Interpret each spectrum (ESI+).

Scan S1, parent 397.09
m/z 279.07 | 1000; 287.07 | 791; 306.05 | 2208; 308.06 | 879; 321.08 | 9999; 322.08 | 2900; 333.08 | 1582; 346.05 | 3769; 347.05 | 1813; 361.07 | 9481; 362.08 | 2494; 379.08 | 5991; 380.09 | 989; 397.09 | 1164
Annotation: The ion is C21H17O8+. A better scan would help confirm this. Confidence 0.98. Retention time: 181 s.
Structure candidates, most likely first: Adriamycinone, COc1cccc2c1C(=O)c1c(O)c3c(c(O)c1C2=O)CC(O)(C(=O)CO)CC3O as [M+H-H2O]+: 22% | COc1cccc2c1C(=O)c1c(O)c3c(c(O)c1C2=O)C=C(C(=O)CO)CC3O as [M+H]+: 18% | COc1cccc2c1C(=O)c1c(cc3c(c1O)C(O)=CC(O)(C(=O)CO)C3)C2=O as [M+H]+: 4% | COc1cccc2c1C(=O)c1c(O)c3c(c(O)c1C2=O)CC1(CC3O)OCC1=O as [M+H]+: 4% | COc1cccc2c1C(=O)c1c(O)c3c(c(O)c1C2=O)CC(O)(C(=O)CO)C=C3 as [M+H]+ (in silico): 3% | none of these: 49%

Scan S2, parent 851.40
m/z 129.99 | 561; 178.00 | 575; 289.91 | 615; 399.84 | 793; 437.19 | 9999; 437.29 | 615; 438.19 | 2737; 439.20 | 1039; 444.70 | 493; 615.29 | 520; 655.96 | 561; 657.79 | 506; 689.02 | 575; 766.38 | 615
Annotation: Tentative composition C48H60NaO12+. A better scan would help confirm this. Confidence 0.71. Retention time: 284 s.

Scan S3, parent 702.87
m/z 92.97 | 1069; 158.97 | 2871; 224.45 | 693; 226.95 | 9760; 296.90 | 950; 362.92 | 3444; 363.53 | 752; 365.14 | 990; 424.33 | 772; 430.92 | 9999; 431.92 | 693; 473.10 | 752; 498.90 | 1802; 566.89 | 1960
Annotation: Likely salt cluster ion: C10H6O16F6Na9+. A better scan would help confirm this. Confidence 0.89. Retention time: 624 s.

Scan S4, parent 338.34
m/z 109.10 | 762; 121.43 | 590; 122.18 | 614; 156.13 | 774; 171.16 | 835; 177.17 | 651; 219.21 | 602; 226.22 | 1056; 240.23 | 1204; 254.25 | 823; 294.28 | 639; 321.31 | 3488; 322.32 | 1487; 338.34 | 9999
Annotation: The ion is C22H44NO+. A better scan would help confirm this. Retention time: 627 s.

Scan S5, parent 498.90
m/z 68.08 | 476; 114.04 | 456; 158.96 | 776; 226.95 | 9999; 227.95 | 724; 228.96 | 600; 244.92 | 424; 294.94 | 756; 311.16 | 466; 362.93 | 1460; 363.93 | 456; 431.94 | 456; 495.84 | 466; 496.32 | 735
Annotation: Likely inorganic or metal-containing ion. A better scan would help confirm this. Confidence 0.75. Retention time: 639 s.

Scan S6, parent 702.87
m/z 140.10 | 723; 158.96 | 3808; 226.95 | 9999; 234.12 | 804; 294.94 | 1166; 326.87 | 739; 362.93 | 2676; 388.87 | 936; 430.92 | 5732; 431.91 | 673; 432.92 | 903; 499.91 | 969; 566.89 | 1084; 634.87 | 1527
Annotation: Likely salt cluster ion: C10H6O16F6Na9+. A better scan would help confirm this. Confidence 0.89. Retention time: 655 s.

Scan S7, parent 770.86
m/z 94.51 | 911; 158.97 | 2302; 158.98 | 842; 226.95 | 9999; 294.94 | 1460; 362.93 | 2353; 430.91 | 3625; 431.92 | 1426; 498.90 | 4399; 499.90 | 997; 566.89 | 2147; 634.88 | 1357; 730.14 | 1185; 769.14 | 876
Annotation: Likely salt cluster ion: C11H7O18F6Na10+. A better scan would help confirm this. Confidence 0.82. Retention time: 661 s.

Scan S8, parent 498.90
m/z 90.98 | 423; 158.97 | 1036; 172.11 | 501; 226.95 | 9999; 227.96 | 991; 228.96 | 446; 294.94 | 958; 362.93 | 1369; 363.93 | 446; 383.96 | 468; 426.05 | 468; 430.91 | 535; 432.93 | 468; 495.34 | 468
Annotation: Likely inorganic or metal-containing ion. A better scan would help confirm this. Confidence 0.58. Retention time: 672 s.

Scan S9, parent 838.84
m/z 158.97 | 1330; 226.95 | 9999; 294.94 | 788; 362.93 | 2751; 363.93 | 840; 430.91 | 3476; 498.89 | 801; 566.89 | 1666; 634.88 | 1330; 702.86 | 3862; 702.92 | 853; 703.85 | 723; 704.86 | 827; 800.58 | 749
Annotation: Likely salt cluster ion: C12H8O20F6Na11+. A better scan would help confirm this. Confidence 0.57. Retention time: 676 s.

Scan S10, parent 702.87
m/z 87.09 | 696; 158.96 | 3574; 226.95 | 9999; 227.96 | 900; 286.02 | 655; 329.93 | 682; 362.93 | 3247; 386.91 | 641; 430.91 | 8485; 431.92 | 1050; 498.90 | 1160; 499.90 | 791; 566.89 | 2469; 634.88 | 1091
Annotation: Likely salt cluster ion: C10H6O16F6Na9+. A better scan would help confirm this. Confidence 0.89. Retention time: 686 s.

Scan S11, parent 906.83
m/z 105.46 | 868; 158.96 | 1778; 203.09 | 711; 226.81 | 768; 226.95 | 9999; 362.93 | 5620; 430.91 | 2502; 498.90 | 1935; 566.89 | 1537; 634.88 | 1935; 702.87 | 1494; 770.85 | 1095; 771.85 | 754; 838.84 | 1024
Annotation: Likely salt cluster ion: C13H13O26Na14+. A better scan would help confirm this. Confidence 0.83. Retention time: 686 s.

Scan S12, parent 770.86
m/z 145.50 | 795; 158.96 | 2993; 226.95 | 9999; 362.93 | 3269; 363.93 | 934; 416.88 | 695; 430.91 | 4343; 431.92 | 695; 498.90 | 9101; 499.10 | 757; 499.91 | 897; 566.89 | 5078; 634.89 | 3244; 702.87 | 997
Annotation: Likely salt cluster ion: C11H7O18F6Na10+. A better scan would help confirm this. Confidence 0.86. Retention time: 690 s.

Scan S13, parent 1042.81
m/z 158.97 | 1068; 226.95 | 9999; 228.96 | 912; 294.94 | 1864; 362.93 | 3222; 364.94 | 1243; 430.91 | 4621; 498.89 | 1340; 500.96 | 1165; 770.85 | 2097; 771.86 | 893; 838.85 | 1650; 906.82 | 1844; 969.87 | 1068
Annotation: Tentative composition C64H109NNaO8+. This ion alone may not settle the call. Retention time: 691 s.

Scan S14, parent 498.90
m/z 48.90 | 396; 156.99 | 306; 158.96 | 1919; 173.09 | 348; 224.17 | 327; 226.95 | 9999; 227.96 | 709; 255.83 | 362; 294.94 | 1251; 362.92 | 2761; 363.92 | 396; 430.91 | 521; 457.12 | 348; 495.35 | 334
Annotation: Likely inorganic or metal-containing ion. A better scan would help confirm this. Confidence 0.63. Retention time: 702 s.

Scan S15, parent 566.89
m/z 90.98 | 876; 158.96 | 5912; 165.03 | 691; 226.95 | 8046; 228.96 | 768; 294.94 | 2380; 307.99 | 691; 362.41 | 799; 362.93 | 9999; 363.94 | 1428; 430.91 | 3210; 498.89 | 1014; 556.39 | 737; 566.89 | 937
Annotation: Likely inorganic or metal-containing ion. A better scan would help confirm this. Confidence 0.65. Retention time: 708 s.

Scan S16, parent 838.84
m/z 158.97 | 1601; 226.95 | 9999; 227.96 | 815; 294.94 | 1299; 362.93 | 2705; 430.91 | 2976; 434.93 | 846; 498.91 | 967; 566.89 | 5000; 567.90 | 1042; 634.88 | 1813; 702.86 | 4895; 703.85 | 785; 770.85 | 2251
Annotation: Likely salt cluster ion: C12H8O20F6Na11+. A better scan would help confirm this. Confidence 0.70. Retention time: 709 s.

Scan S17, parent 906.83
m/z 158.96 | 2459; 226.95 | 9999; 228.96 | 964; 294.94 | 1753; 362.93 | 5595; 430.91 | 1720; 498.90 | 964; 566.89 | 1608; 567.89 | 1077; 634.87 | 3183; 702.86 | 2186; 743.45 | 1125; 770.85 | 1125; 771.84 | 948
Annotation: Likely salt cluster ion: C13H13O26Na14+. A better scan would help confirm this. Confidence 0.81. Retention time: 718 s.

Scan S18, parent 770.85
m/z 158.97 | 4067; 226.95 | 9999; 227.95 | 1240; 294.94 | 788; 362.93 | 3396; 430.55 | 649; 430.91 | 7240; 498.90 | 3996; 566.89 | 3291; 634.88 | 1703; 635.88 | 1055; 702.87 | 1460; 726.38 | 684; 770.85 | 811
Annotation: Likely salt cluster ion: C11H7O18F6Na10+. A better scan would help confirm this. Confidence 0.88. Retention time: 723 s.

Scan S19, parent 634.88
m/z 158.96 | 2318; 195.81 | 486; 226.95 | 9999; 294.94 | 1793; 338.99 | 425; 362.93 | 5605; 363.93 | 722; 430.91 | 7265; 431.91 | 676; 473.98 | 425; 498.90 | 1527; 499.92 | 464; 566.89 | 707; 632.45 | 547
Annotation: Likely inorganic or metal-containing ion. A better scan would help confirm this. Confidence 0.71. Retention time: 732 s.

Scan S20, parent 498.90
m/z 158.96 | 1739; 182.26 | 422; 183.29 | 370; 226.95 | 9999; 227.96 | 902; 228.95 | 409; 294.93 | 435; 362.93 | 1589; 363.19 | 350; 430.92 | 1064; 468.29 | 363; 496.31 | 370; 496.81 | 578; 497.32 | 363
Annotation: Likely inorganic or metal-containing ion. A better scan would help confirm this. Confidence 0.69. Retention time: 735 s.

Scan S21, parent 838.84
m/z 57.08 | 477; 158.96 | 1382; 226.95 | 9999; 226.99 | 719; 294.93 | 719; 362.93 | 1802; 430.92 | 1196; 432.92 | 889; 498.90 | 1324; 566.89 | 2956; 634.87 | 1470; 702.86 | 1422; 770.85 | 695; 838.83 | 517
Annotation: Likely salt cluster ion: C12H8O20F6Na11+. A better scan would help confirm this. Confidence 0.58. Retention time: 739 s.

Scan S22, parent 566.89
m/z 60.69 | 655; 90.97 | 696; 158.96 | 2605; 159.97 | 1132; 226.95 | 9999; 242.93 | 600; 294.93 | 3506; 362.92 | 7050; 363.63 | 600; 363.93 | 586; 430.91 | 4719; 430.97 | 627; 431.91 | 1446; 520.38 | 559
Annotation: Likely inorganic or metal-containing ion. A better scan would help confirm this. Confidence 0.60. Retention time: 740 s.

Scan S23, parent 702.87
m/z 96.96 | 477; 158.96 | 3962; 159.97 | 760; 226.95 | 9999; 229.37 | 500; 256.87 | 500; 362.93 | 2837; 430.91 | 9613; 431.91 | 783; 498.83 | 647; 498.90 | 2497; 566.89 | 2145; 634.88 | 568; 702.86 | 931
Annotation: Likely salt cluster ion: C10H6O16F6Na9+. A better scan would help confirm this. Confidence 0.77. Retention time: 750 s.

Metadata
Acquired on: maXis
Preparation in this study: Compounds in DMSO at 10 mM, pooled from plate wells, analysed by LC-MS/MS on a maXis qTOF.
Extract: DMSO
Source collection: NIH clinical collection plate
Run type: standard
Material: pooled drug library compounds in DMSO
Study: FDA(Selleckchemicals) NIHcollectionIandII
